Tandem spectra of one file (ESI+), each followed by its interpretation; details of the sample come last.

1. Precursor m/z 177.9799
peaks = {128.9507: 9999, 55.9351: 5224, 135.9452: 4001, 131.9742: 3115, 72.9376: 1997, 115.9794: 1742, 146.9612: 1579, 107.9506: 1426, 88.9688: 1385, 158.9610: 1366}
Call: Likely inorganic or metal-containing ion. Confidence 0.80. Retention 426 s.

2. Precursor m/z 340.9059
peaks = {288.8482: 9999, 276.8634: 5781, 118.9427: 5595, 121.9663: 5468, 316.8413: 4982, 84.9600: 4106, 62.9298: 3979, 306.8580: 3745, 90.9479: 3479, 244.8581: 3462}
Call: Likely inorganic or metal-containing ion. Confidence 0.65. Retention 424 s.

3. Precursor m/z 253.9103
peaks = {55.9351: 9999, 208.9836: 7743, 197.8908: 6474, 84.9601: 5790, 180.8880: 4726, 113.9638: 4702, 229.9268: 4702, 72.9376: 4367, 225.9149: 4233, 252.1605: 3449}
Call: Likely inorganic or metal-containing ion. Confidence 0.80. Retention 424 s.

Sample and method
Mass spectrometer: Q Exactive Plus
Method: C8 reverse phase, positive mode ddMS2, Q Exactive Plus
Run type: standard
Dataset: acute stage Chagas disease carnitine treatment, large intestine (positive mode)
